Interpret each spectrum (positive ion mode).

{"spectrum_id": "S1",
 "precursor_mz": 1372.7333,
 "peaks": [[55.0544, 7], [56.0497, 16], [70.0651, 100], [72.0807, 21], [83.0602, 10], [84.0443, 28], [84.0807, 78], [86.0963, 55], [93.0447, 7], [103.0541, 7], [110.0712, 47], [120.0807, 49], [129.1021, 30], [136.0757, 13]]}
By mass alone: 136.0757 C8H10NO+, 129.1021 C6H13N2O+, 120.0807 C8H10N+, 110.0712 C5H8N3+, 103.0541 C8H7+, 93.0447 C5H5N2+, 86.0963 C5H12N+, 84.0807 C5H10N+, 84.0443 C4H6NO+, 83.0602 C4H7N2+, 72.0807 C4H10N+, 70.0651 C4H8N+, 56.0497 C3H6N+, 55.0544 C4H7+. Commonly read as 120.0807 (phenylalanine immonium), 110.0712 (histidine immonium), 86.0963 (leucine or isoleucine immonium), though other structures fit. Observed at 316 s.

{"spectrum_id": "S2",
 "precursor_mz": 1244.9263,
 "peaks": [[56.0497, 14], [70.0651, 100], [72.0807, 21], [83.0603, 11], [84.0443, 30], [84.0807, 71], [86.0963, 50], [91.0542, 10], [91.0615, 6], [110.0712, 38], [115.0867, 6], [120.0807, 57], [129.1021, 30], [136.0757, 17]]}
By mass alone: 136.0757 C8H10NO+, 129.1021 C6H13N2O+, 120.0807 C8H10N+, 115.0867 C5H11N2O+, 110.0712 C5H8N3+, 91.0542 C7H7+, 86.0963 C5H12N+, 84.0807 C5H10N+, 84.0443 C4H6NO+, 83.0603 C4H7N2+, 72.0807 C4H10N+, 70.0651 C4H8N+, 56.0497 C3H6N+. Commonly read as 136.0757 (tyrosine immonium), 120.0807 (phenylalanine immonium), 110.0712 (histidine immonium), though other structures fit. Observed at 315 s.

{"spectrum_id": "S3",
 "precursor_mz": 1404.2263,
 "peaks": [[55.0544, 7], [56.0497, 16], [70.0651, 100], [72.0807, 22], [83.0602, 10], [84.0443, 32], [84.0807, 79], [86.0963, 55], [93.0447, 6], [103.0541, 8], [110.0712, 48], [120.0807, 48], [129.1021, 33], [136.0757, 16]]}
By mass alone: 136.0757 C8H10NO+, 129.1021 C6H13N2O+, 120.0807 C8H10N+, 110.0712 C5H8N3+, 103.0541 C8H7+, 93.0447 C5H5N2+, 86.0963 C5H12N+, 84.0807 C5H10N+, 84.0443 C4H6NO+, 83.0602 C4H7N2+, 72.0807 C4H10N+, 70.0651 C4H8N+, 56.0497 C3H6N+, 55.0544 C4H7+. Commonly read as 136.0757 (tyrosine immonium), 120.0807 (phenylalanine immonium), 110.0712 (histidine immonium), though other structures fit. Observed at 307 s.

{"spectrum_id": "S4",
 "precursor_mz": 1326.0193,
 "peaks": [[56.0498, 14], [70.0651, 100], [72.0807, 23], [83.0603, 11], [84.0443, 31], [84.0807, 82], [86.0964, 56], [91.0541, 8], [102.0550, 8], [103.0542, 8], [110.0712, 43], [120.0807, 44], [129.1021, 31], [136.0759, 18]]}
By mass alone: 136.0759 C8H10NO+, 129.1021 C6H13N2O+, 120.0807 C8H10N+, 110.0712 C5H8N3+, 103.0542 C8H7+, 102.0550 C4H8NO2+, 91.0541 C7H7+, 86.0964 C5H12N+, 84.0807 C5H10N+, 84.0443 C4H6NO+, 83.0603 C4H7N2+, 72.0807 C4H10N+, 70.0651 C4H8N+, 56.0498 C3H6N+. Commonly read as 136.0759 (tyrosine immonium), 120.0807 (phenylalanine immonium), 110.0712 (histidine immonium), though other structures fit. Observed at 307 s.

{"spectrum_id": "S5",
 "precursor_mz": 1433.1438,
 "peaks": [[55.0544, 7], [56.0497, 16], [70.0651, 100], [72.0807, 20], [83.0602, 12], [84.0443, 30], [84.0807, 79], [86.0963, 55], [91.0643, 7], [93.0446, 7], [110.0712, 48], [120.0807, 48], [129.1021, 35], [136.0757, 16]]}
By mass alone: 136.0757 C8H10NO+, 129.1021 C6H13N2O+, 120.0807 C8H10N+, 110.0712 C5H8N3+, 93.0446 C5H5N2+, 86.0963 C5H12N+, 84.0807 C5H10N+, 84.0443 C4H6NO+, 83.0602 C4H7N2+, 72.0807 C4H10N+, 70.0651 C4H8N+, 56.0497 C3H6N+, 55.0544 C4H7+. Commonly read as 136.0757 (tyrosine immonium), 120.0807 (phenylalanine immonium), 110.0712 (histidine immonium), though other structures fit. Observed at 303 s.

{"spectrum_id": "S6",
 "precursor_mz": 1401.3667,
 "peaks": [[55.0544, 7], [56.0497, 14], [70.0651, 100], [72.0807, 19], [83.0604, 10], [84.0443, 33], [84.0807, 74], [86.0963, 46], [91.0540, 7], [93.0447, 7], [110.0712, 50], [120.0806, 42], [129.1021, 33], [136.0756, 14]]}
By mass alone: 136.0756 C8H10NO+, 129.1021 C6H13N2O+, 120.0806 C8H10N+, 110.0712 C5H8N3+, 93.0447 C5H5N2+, 91.0540 C7H7+, 86.0963 C5H12N+, 84.0807 C5H10N+, 84.0443 C4H6NO+, 83.0604 C4H7N2+, 72.0807 C4H10N+, 70.0651 C4H8N+, 56.0497 C3H6N+, 55.0544 C4H7+. Commonly read as 120.0806 (phenylalanine immonium), 110.0712 (histidine immonium), 86.0963 (leucine or isoleucine immonium), though other structures fit. Observed at 317 s.

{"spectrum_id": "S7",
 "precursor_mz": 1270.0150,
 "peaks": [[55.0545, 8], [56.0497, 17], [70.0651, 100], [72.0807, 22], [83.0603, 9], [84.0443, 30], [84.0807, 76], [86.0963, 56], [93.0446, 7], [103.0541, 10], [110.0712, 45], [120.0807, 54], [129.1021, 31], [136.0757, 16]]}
By mass alone: 136.0757 C8H10NO+, 129.1021 C6H13N2O+, 120.0807 C8H10N+, 110.0712 C5H8N3+, 103.0541 C8H7+, 93.0446 C5H5N2+, 86.0963 C5H12N+, 84.0807 C5H10N+, 84.0443 C4H6NO+, 83.0603 C4H7N2+, 72.0807 C4H10N+, 70.0651 C4H8N+, 56.0497 C3H6N+, 55.0545 C4H7+. Commonly read as 136.0757 (tyrosine immonium), 120.0807 (phenylalanine immonium), 110.0712 (histidine immonium), though other structures fit. Observed at 306 s.

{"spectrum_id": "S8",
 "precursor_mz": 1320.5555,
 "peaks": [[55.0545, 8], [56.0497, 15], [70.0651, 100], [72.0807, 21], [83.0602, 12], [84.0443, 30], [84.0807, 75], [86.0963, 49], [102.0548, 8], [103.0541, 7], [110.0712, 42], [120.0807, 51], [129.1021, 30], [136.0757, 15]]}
By mass alone: 136.0757 C8H10NO+, 129.1021 C6H13N2O+, 120.0807 C8H10N+, 110.0712 C5H8N3+, 103.0541 C8H7+, 102.0548 C4H8NO2+, 86.0963 C5H12N+, 84.0807 C5H10N+, 84.0443 C4H6NO+, 83.0602 C4H7N2+, 72.0807 C4H10N+, 70.0651 C4H8N+, 56.0497 C3H6N+, 55.0545 C4H7+. Commonly read as 136.0757 (tyrosine immonium), 120.0807 (phenylalanine immonium), 110.0712 (histidine immonium), though other structures fit. Observed at 322 s.

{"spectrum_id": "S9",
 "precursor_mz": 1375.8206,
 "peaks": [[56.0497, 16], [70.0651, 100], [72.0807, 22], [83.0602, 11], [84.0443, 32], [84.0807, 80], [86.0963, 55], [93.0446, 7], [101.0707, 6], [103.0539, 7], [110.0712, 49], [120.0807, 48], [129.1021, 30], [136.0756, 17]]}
By mass alone: 136.0756 C8H10NO+, 129.1021 C6H13N2O+, 120.0807 C8H10N+, 110.0712 C5H8N3+, 103.0539 C8H7+, 101.0707 C4H9N2O+, 93.0446 C5H5N2+, 86.0963 C5H12N+, 84.0807 C5H10N+, 84.0443 C4H6NO+, 83.0602 C4H7N2+, 72.0807 C4H10N+, 70.0651 C4H8N+, 56.0497 C3H6N+. Commonly read as 136.0756 (tyrosine immonium), 120.0807 (phenylalanine immonium), 110.0712 (histidine immonium), though other structures fit. Observed at 323 s.

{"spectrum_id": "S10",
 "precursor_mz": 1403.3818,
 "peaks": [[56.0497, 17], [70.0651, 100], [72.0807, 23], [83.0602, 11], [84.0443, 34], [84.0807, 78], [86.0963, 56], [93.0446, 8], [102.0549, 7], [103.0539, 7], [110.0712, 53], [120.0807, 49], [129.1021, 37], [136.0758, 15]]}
By mass alone: 136.0758 C8H10NO+, 129.1021 C6H13N2O+, 120.0807 C8H10N+, 110.0712 C5H8N3+, 103.0539 C8H7+, 102.0549 C4H8NO2+, 93.0446 C5H5N2+, 86.0963 C5H12N+, 84.0807 C5H10N+, 84.0443 C4H6NO+, 83.0602 C4H7N2+, 72.0807 C4H10N+, 70.0651 C4H8N+, 56.0497 C3H6N+. Commonly read as 136.0758 (tyrosine immonium), 120.0807 (phenylalanine immonium), 110.0712 (histidine immonium), though other structures fit. Observed at 319 s.

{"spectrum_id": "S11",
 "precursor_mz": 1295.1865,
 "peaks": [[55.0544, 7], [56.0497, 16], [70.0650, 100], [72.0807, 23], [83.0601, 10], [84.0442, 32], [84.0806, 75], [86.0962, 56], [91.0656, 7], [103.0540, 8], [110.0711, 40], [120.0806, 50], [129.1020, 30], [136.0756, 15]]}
By mass alone: 136.0756 C8H10NO+, 129.1020 C6H13N2O+, 120.0806 C8H10N+, 110.0711 C5H8N3+, 103.0540 C8H7+, 86.0962 C5H12N+, 84.0806 C5H10N+, 84.0442 C4H6NO+, 83.0601 C4H7N2+, 72.0807 C4H10N+, 70.0650 C4H8N+, 56.0497 C3H6N+, 55.0544 C4H7+. Commonly read as 136.0756 (tyrosine immonium), 120.0806 (phenylalanine immonium), 110.0711 (histidine immonium), though other structures fit. Observed at 301 s.

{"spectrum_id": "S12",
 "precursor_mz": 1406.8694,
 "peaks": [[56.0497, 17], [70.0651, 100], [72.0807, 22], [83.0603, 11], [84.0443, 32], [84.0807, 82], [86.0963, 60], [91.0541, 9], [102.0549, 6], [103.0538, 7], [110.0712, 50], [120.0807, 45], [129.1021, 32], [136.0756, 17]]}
By mass alone: 136.0756 C8H10NO+, 129.1021 C6H13N2O+, 120.0807 C8H10N+, 110.0712 C5H8N3+, 103.0538 C8H7+, 102.0549 C4H8NO2+, 91.0541 C7H7+, 86.0963 C5H12N+, 84.0807 C5H10N+, 84.0443 C4H6NO+, 83.0603 C4H7N2+, 72.0807 C4H10N+, 70.0651 C4H8N+, 56.0497 C3H6N+. Commonly read as 136.0756 (tyrosine immonium), 120.0807 (phenylalanine immonium), 110.0712 (histidine immonium), though other structures fit. Observed at 303 s.

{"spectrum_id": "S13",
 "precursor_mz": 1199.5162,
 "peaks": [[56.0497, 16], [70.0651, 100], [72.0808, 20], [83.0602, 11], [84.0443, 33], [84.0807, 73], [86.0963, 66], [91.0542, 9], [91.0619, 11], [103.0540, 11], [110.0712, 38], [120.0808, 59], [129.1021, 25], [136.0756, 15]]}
By mass alone: 136.0756 C8H10NO+, 129.1021 C6H13N2O+, 120.0808 C8H10N+, 110.0712 C5H8N3+, 103.0540 C8H7+, 91.0542 C7H7+, 86.0963 C5H12N+, 84.0807 C5H10N+, 84.0443 C4H6NO+, 83.0602 C4H7N2+, 72.0808 C4H10N+, 70.0651 C4H8N+, 56.0497 C3H6N+. Commonly read as 120.0808 (phenylalanine immonium), 110.0712 (histidine immonium), 86.0963 (leucine or isoleucine immonium), though other structures fit. Observed at 306 s.

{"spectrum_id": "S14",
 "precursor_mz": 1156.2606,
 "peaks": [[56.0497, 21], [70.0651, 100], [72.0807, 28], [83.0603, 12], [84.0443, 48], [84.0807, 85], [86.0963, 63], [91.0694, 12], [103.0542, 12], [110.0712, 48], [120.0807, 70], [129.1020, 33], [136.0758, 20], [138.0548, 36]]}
By mass alone: 138.0548 C7H8NO2+, 136.0758 C8H10NO+, 129.1020 C6H13N2O+, 120.0807 C8H10N+, 110.0712 C5H8N3+, 103.0542 C8H7+, 86.0963 C5H12N+, 84.0807 C5H10N+, 84.0443 C4H6NO+, 83.0603 C4H7N2+, 72.0807 C4H10N+, 70.0651 C4H8N+, 56.0497 C3H6N+. Commonly read as 136.0758 (tyrosine immonium), 120.0807 (phenylalanine immonium), 110.0712 (histidine immonium), though other structures fit. Observed at 319 s.

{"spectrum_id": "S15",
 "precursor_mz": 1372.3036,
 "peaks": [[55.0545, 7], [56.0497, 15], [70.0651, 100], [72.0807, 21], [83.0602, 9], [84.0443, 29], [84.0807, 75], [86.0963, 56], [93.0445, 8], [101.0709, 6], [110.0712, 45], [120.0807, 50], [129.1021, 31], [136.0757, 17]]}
By mass alone: 136.0757 C8H10NO+, 129.1021 C6H13N2O+, 120.0807 C8H10N+, 110.0712 C5H8N3+, 101.0709 C4H9N2O+, 93.0445 C5H5N2+, 86.0963 C5H12N+, 84.0807 C5H10N+, 84.0443 C4H6NO+, 83.0602 C4H7N2+, 72.0807 C4H10N+, 70.0651 C4H8N+, 56.0497 C3H6N+, 55.0545 C4H7+. Commonly read as 136.0757 (tyrosine immonium), 120.0807 (phenylalanine immonium), 110.0712 (histidine immonium), though other structures fit. Observed at 302 s.

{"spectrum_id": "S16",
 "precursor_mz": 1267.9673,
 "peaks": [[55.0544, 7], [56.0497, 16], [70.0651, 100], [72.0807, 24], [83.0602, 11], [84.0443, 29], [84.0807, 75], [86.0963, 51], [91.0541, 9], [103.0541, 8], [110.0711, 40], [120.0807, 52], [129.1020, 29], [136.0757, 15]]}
By mass alone: 136.0757 C8H10NO+, 129.1020 C6H13N2O+, 120.0807 C8H10N+, 110.0711 C5H8N3+, 103.0541 C8H7+, 91.0541 C7H7+, 86.0963 C5H12N+, 84.0807 C5H10N+, 84.0443 C4H6NO+, 83.0602 C4H7N2+, 72.0807 C4H10N+, 70.0651 C4H8N+, 56.0497 C3H6N+, 55.0544 C4H7+. Commonly read as 136.0757 (tyrosine immonium), 120.0807 (phenylalanine immonium), 110.0711 (histidine immonium), though other structures fit. Observed at 316 s.

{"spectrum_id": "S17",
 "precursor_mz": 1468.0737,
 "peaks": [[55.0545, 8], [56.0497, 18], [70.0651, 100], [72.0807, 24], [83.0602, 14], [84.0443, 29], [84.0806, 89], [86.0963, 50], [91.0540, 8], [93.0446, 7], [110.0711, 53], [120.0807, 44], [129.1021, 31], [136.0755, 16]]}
By mass alone: 136.0755 C8H10NO+, 129.1021 C6H13N2O+, 120.0807 C8H10N+, 110.0711 C5H8N3+, 93.0446 C5H5N2+, 91.0540 C7H7+, 86.0963 C5H12N+, 84.0806 C5H10N+, 84.0443 C4H6NO+, 83.0602 C4H7N2+, 72.0807 C4H10N+, 70.0651 C4H8N+, 56.0497 C3H6N+, 55.0545 C4H7+. Commonly read as 136.0755 (tyrosine immonium), 120.0807 (phenylalanine immonium), 110.0711 (histidine immonium), though other structures fit. Observed at 320 s.

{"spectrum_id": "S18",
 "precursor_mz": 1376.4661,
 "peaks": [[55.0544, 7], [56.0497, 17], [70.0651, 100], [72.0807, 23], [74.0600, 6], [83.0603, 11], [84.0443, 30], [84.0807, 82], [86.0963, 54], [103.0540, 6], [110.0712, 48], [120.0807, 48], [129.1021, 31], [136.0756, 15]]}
By mass alone: 136.0756 C8H10NO+, 129.1021 C6H13N2O+, 120.0807 C8H10N+, 110.0712 C5H8N3+, 103.0540 C8H7+, 86.0963 C5H12N+, 84.0807 C5H10N+, 84.0443 C4H6NO+, 83.0603 C4H7N2+, 74.0600 C3H8NO+, 72.0807 C4H10N+, 70.0651 C4H8N+, 56.0497 C3H6N+, 55.0544 C4H7+. Commonly read as 136.0756 (tyrosine immonium), 120.0807 (phenylalanine immonium), 110.0712 (histidine immonium), though other structures fit. Observed at 306 s.

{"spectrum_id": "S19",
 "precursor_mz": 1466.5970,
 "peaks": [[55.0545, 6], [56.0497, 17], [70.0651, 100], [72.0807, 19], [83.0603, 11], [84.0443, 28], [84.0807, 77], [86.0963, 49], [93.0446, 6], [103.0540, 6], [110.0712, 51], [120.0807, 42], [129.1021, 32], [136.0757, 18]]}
By mass alone: 136.0757 C8H10NO+, 129.1021 C6H13N2O+, 120.0807 C8H10N+, 110.0712 C5H8N3+, 103.0540 C8H7+, 93.0446 C5H5N2+, 86.0963 C5H12N+, 84.0807 C5H10N+, 84.0443 C4H6NO+, 83.0603 C4H7N2+, 72.0807 C4H10N+, 70.0651 C4H8N+, 56.0497 C3H6N+, 55.0545 C4H7+. Commonly read as 136.0757 (tyrosine immonium), 120.0807 (phenylalanine immonium), 110.0712 (histidine immonium), though other structures fit. Observed at 314 s.

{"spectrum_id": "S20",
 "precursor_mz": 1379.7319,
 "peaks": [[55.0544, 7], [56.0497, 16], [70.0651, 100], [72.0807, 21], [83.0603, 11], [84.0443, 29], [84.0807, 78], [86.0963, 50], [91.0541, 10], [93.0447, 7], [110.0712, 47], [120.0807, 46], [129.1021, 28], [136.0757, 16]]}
C72H100N12NaO14+; most likely C36H50N6O7 as [2M+Na]+. No structure assigned. This ion alone may not settle the call. Confidence 0.77. Observed at 302 s.
Peak formulas, by exact mass: 55.0544 C4H7+; 56.0497 C3H6N+; 70.0651 C4H8N+; 72.0807 C4H10N+; 83.0603 C4H7N2+; 84.0443 C4H6NO+; 84.0807 C5H10N+; 86.0963 C5H12N+; 91.0541 C7H7+; 93.0447 C5H5N2+; 110.0712 C5H8N3+; 120.0807 C8H10N+; 129.1021 C6H13N2O+; 136.0757 C8H10NO+

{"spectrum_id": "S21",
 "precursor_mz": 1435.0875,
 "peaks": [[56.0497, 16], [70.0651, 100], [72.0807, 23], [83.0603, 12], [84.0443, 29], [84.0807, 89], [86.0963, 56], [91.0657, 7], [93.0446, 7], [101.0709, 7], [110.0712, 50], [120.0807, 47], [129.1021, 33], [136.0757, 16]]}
By mass alone: 136.0757 C8H10NO+, 129.1021 C6H13N2O+, 120.0807 C8H10N+, 110.0712 C5H8N3+, 101.0709 C4H9N2O+, 93.0446 C5H5N2+, 86.0963 C5H12N+, 84.0807 C5H10N+, 84.0443 C4H6NO+, 83.0603 C4H7N2+, 72.0807 C4H10N+, 70.0651 C4H8N+, 56.0497 C3H6N+. Commonly read as 136.0757 (tyrosine immonium), 120.0807 (phenylalanine immonium), 110.0712 (histidine immonium), though other structures fit. Observed at 319 s.

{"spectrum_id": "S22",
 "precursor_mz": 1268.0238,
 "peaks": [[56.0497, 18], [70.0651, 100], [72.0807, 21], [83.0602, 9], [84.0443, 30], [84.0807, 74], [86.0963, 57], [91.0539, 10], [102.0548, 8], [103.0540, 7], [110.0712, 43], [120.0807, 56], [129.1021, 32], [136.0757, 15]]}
By mass alone: 136.0757 C8H10NO+, 129.1021 C6H13N2O+, 120.0807 C8H10N+, 110.0712 C5H8N3+, 103.0540 C8H7+, 102.0548 C4H8NO2+, 91.0539 C7H7+, 86.0963 C5H12N+, 84.0807 C5H10N+, 84.0443 C4H6NO+, 83.0602 C4H7N2+, 72.0807 C4H10N+, 70.0651 C4H8N+, 56.0497 C3H6N+. Commonly read as 120.0807 (phenylalanine immonium), 110.0712 (histidine immonium), 86.0963 (leucine or isoleucine immonium), though other structures fit. Observed at 312 s.

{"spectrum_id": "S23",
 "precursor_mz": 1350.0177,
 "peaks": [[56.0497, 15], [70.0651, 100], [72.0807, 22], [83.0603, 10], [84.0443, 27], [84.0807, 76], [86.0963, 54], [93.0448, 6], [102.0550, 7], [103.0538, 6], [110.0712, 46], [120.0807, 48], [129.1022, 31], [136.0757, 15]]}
By mass alone: 136.0757 C8H10NO+, 129.1022 C6H13N2O+, 120.0807 C8H10N+, 110.0712 C5H8N3+, 103.0538 C8H7+, 102.0550 C4H8NO2+, 93.0448 C5H5N2+, 86.0963 C5H12N+, 84.0807 C5H10N+, 84.0443 C4H6NO+, 83.0603 C4H7N2+, 72.0807 C4H10N+, 70.0651 C4H8N+, 56.0497 C3H6N+. Commonly read as 136.0757 (tyrosine immonium), 120.0807 (phenylalanine immonium), 110.0712 (histidine immonium), though other structures fit. Observed at 311 s.

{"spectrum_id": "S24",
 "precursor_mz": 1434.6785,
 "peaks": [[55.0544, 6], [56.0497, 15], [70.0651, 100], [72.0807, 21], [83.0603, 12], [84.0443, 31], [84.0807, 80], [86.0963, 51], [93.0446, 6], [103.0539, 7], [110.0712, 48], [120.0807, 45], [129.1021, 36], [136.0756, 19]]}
By mass alone: 136.0756 C8H10NO+, 129.1021 C6H13N2O+, 120.0807 C8H10N+, 110.0712 C5H8N3+, 103.0539 C8H7+, 93.0446 C5H5N2+, 86.0963 C5H12N+, 84.0807 C5H10N+, 84.0443 C4H6NO+, 83.0603 C4H7N2+, 72.0807 C4H10N+, 70.0651 C4H8N+, 56.0497 C3H6N+, 55.0544 C4H7+. Commonly read as 136.0756 (tyrosine immonium), 120.0807 (phenylalanine immonium), 110.0712 (histidine immonium), though other structures fit. Observed at 306 s.

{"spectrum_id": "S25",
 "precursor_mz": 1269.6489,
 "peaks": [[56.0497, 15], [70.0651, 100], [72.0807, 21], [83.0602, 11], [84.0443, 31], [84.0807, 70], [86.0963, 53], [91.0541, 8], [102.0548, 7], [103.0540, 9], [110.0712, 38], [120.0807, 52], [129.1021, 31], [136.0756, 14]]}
By mass alone: 136.0756 C8H10NO+, 129.1021 C6H13N2O+, 120.0807 C8H10N+, 110.0712 C5H8N3+, 103.0540 C8H7+, 102.0548 C4H8NO2+, 91.0541 C7H7+, 86.0963 C5H12N+, 84.0807 C5H10N+, 84.0443 C4H6NO+, 83.0602 C4H7N2+, 72.0807 C4H10N+, 70.0651 C4H8N+, 56.0497 C3H6N+. Commonly read as 120.0807 (phenylalanine immonium), 110.0712 (histidine immonium), 86.0963 (leucine or isoleucine immonium), though other structures fit. Observed at 316 s.

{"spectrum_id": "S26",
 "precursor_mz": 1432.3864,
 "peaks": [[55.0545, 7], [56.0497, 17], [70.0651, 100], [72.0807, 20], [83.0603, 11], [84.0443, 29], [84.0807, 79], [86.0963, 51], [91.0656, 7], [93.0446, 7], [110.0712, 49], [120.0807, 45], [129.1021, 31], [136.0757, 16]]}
By mass alone: 136.0757 C8H10NO+, 129.1021 C6H13N2O+, 120.0807 C8H10N+, 110.0712 C5H8N3+, 93.0446 C5H5N2+, 86.0963 C5H12N+, 84.0807 C5H10N+, 84.0443 C4H6NO+, 83.0603 C4H7N2+, 72.0807 C4H10N+, 70.0651 C4H8N+, 56.0497 C3H6N+, 55.0545 C4H7+. Commonly read as 136.0757 (tyrosine immonium), 120.0807 (phenylalanine immonium), 110.0712 (histidine immonium), though other structures fit. Observed at 315 s.

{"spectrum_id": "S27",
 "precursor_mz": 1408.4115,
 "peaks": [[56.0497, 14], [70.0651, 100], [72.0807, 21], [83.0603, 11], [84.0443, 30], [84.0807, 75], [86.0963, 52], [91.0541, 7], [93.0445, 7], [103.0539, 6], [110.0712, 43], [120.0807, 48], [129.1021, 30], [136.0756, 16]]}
By mass alone: 136.0756 C8H10NO+, 129.1021 C6H13N2O+, 120.0807 C8H10N+, 110.0712 C5H8N3+, 103.0539 C8H7+, 93.0445 C5H5N2+, 91.0541 C7H7+, 86.0963 C5H12N+, 84.0807 C5H10N+, 84.0443 C4H6NO+, 83.0603 C4H7N2+, 72.0807 C4H10N+, 70.0651 C4H8N+, 56.0497 C3H6N+. Commonly read as 136.0756 (tyrosine immonium), 120.0807 (phenylalanine immonium), 110.0712 (histidine immonium), though other structures fit. Observed at 316 s.

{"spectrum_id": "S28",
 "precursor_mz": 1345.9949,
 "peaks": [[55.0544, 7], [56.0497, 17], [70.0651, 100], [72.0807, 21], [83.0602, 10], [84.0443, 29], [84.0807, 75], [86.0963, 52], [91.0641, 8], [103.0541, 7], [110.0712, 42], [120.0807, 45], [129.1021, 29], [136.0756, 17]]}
By mass alone: 136.0756 C8H10NO+, 129.1021 C6H13N2O+, 120.0807 C8H10N+, 110.0712 C5H8N3+, 103.0541 C8H7+, 86.0963 C5H12N+, 84.0807 C5H10N+, 84.0443 C4H6NO+, 83.0602 C4H7N2+, 72.0807 C4H10N+, 70.0651 C4H8N+, 56.0497 C3H6N+, 55.0544 C4H7+. Commonly read as 136.0756 (tyrosine immonium), 120.0807 (phenylalanine immonium), 110.0712 (histidine immonium), though other structures fit. Observed at 309 s.

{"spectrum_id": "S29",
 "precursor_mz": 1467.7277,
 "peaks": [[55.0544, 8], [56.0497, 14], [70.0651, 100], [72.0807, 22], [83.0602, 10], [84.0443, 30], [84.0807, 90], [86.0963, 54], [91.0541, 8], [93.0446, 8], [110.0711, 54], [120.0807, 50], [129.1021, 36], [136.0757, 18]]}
By mass alone: 136.0757 C8H10NO+, 129.1021 C6H13N2O+, 120.0807 C8H10N+, 110.0711 C5H8N3+, 93.0446 C5H5N2+, 91.0541 C7H7+, 86.0963 C5H12N+, 84.0807 C5H10N+, 84.0443 C4H6NO+, 83.0602 C4H7N2+, 72.0807 C4H10N+, 70.0651 C4H8N+, 56.0497 C3H6N+, 55.0544 C4H7+. Commonly read as 136.0757 (tyrosine immonium), 120.0807 (phenylalanine immonium), 110.0711 (histidine immonium), though other structures fit. Observed at 322 s.

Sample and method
Sample origin: Mus musculus
Acquired on: Q Exactive
Preparation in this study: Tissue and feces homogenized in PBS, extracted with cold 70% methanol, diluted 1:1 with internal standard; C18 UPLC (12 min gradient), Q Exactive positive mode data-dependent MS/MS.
Genotype: Baat knockout
Extract: 70% methanol
Material: blood serum
Project: BAAT knockout mouse metabolome
